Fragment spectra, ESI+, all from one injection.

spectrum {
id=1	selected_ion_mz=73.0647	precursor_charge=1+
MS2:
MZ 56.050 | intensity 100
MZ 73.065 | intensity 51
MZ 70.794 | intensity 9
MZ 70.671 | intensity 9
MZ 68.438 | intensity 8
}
Composition C4H9O+; not identified further. This scan alone may not settle the call. Eluted at 10.8 min.

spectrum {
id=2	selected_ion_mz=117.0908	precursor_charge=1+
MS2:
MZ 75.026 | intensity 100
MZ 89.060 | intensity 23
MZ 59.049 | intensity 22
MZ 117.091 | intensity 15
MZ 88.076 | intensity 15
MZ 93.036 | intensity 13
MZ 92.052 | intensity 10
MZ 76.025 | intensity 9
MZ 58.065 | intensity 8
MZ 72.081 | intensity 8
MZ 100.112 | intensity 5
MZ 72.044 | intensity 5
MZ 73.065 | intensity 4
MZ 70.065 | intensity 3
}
Composition C6H13O2+; not identified further. May be an in-source fragment. Much of the strong signal is not assigned to this ion. Eluted at 10.8 min.

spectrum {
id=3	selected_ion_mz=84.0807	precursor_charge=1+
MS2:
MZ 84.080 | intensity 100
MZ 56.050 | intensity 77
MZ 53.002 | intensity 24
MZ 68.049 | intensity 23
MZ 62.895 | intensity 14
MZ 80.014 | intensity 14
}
C5H10N+; most likely C5H9N as [M+H]+. No structure assigned. Eluted at 10.8 min.
Peaks:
- m/z 84.080 precursor
- m/z 68.049 C4H6N+ loss of CH4
- m/z 56.050 C3H6N+ loss of C2H4
Chance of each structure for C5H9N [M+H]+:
- Pentanenitrile, CCCCC#N 0.30
- 1,2,3,6-Tetrahydropyridine, C1=CCNCC1 0.10
- 2-methyl-1-pyrroline, CC1=NCCC1 0.04
- other 0.56

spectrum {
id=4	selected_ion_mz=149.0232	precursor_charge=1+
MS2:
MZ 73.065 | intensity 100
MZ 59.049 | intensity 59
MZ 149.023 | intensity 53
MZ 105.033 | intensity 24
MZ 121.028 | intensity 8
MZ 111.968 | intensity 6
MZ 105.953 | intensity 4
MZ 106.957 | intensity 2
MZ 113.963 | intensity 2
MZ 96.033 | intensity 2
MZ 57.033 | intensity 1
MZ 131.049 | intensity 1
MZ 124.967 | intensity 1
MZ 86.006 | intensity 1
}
Composition C8H5O3+; not identified further. May be an in-source fragment. Much of the strong signal is not assigned to this ion. Eluted at 10.8 min.

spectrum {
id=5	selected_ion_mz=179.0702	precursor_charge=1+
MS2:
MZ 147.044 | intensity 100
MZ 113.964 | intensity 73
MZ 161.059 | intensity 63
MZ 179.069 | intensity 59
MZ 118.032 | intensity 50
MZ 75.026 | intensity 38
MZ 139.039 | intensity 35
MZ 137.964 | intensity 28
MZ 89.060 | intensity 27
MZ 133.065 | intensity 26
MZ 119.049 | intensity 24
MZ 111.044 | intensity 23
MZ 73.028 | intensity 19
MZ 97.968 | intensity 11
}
C10H11O3+; most likely C10H10O3 as [M+H]+. No structure assigned. Eluted at 10.8 min.
Peaks:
- m/z 179.069 precursor
- m/z 161.059 C10H9O2+ loss of H2O
- m/z 147.044 C9H7O2+ loss of CH4O
- m/z 139.039 C7H7O3+ loss of C3H4
- m/z 133.065 C9H9O+ loss of CH2O2
- m/z 119.049 C8H7O+ loss of C2H4O2
- m/z 111.044 C6H7O2+ loss of C4H4O
- m/z 73.028 C3H5O2+ loss of C7H6O
Chance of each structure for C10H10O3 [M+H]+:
- 3-(3-hydroxy-4-methoxyphenyl)prop-2-enal, COc1ccc(C=CC=O)cc1O 0.13
- Coniferyl aldehyde, COc1cc(C=CC=O)ccc1O 0.08
- Methyl 4-hydroxycinnamate, COC(=O)C=Cc1ccc(O)cc1 0.07
- other 0.72

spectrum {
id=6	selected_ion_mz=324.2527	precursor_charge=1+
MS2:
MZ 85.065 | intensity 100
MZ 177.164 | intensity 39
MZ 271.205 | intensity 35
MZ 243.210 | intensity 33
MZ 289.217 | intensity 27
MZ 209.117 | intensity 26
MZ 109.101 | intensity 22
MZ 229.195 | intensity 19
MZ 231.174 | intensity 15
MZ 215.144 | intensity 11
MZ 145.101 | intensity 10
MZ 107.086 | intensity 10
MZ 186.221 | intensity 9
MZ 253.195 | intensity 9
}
Neutral losses: H2O + NH3 to 289.217. Ranked ion formulas (unconfirmed): C19H34NO3+ (89% of fragment height). The first would be C19H33NO3 as [M+H]+. If C19H34NO3+: main product ions: 289.217 C19H29O2+, 271.205 C19H27O+, 253.195 C19H25+, 243.210 C18H27+, 231.174 C16H23O+, 229.195 C17H25+, 209.117 C12H17O3+, 186.221 C12H28N+, 177.164 C13H21+, 145.101 C11H13+, 109.101 C8H13+, 107.086 C8H11+, 85.065 C5H9O+. Eluted at 10.8 min.

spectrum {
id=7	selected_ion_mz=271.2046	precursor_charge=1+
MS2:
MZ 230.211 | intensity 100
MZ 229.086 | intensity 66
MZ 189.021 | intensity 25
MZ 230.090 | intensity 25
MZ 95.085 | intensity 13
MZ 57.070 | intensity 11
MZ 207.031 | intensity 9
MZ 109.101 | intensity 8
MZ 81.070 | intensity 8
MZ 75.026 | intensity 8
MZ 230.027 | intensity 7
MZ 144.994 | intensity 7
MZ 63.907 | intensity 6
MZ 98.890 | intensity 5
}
Ion formula probably C19H27O+. This scan alone may not settle the call. Much of the strong signal is not assigned to this ion. Eluted at 10.8 min.

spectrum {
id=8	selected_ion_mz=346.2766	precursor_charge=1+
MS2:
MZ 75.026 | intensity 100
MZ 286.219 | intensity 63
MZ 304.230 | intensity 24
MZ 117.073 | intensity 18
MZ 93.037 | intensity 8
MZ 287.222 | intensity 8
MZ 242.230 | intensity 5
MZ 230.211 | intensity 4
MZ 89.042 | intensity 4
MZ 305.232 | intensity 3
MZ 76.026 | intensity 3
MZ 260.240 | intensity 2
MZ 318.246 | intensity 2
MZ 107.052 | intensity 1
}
Neutral losses: C3H6 to 304.230. Ranked ion formulas (unconfirmed): C19H40NO2S+ (81% of fragment height). Eluted at 10.8 min.

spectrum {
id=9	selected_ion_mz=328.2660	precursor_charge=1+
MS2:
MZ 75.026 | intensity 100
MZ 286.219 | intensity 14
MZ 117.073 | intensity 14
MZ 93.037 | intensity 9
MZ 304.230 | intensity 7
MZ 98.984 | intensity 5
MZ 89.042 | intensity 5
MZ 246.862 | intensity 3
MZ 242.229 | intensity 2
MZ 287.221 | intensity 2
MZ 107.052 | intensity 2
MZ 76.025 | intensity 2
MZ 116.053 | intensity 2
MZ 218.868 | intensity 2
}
Neutral losses: C3H6 to 286.219. Ranked ion formulas (unconfirmed): C19H38NOS+ (63% of fragment height). Eluted at 10.8 min.

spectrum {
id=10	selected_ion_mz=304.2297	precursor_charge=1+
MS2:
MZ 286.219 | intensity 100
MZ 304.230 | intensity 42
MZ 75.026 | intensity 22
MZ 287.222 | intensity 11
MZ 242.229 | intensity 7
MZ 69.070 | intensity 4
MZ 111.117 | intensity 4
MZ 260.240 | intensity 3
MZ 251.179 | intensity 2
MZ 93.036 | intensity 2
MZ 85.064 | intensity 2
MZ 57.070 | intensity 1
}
Neutral losses: H2O to 286.219. Ranked ion formulas (unconfirmed): C16H34NO2S+ (77% of fragment height). Eluted at 10.8 min.

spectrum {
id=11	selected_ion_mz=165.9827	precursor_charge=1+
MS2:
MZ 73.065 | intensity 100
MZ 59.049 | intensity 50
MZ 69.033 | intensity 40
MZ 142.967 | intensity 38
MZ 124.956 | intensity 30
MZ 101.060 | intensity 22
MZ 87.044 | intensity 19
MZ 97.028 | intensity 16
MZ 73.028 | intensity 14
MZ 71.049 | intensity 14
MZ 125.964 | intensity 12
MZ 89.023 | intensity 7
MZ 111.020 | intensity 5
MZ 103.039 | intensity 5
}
Reads as inorganic or metal-containing ion. This scan alone may not settle the call. Eluted at 10.9 min.

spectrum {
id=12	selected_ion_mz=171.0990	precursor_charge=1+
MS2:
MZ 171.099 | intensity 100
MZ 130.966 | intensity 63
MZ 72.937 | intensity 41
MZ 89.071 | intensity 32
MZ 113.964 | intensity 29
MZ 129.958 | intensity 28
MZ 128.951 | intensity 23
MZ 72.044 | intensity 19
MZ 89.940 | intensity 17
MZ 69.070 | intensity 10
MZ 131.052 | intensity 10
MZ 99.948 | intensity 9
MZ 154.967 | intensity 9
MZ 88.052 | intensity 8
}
Ion formula probably C7H16NaO3+. This ion alone may not settle the call. Much of the strong signal is not assigned to this ion. Eluted at 10.9 min.

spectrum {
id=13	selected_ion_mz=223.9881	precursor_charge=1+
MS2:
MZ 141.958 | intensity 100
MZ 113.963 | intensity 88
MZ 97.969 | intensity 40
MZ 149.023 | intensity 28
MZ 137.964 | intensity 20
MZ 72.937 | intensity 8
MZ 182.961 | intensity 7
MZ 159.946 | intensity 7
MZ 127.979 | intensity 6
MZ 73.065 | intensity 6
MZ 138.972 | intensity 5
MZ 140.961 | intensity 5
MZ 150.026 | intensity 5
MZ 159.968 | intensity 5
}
Reads as inorganic or metal-containing ion. Eluted at 10.9 min.

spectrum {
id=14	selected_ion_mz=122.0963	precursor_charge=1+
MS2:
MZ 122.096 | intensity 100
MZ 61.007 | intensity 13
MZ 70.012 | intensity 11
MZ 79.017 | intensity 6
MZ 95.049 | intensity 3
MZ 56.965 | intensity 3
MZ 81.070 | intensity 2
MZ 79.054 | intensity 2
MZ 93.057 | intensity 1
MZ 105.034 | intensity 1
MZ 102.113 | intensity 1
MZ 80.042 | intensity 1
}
Ion formula probably C8H12N+. The call may need more than this one scan. Eluted at 10.9 min.

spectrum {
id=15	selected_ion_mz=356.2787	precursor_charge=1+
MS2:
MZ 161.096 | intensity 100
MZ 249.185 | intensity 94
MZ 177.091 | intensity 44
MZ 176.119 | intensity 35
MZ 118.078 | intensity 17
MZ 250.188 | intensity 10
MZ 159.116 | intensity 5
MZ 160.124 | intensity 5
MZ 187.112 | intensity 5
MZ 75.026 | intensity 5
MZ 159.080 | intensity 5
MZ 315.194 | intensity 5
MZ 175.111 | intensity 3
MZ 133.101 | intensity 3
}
Tentatively 1,4-bis(2-tert-butylperoxypropan-2-yl)benzene, CC(C)(C)OOC(C)(C)c1ccc(C(C)(C)OOC(C)(C)C)cc1 (C20H34O4, [M+NH4]+). Eluted at 10.9 min.
Peaks:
- m/z 187.112 C13H15O+ loss of C7H23NO3
- m/z 177.091 C11H13O2+ loss of C9H25NO2
- m/z 176.119 C12H16O+•
- m/z 161.096 C11H13O+ loss of C9H25NO3
- m/z 159.116 C12H15+ loss of C8H23NO4
- m/z 159.080 C11H11O+ loss of C9H27NO3
- m/z 118.078 C9H10+•
Chance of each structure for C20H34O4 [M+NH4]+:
- 1,4-bis(2-tert-butylperoxypropan-2-yl)benzene, CC(C)(C)OOC(C)(C)c1ccc(C(C)(C)OOC(C)(C)C)cc1 0.57
- other 0.43

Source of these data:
The study covers: Aspergillaceae sp., Meruliaceae sp.
Instrument: Q Exactive Plus
Sample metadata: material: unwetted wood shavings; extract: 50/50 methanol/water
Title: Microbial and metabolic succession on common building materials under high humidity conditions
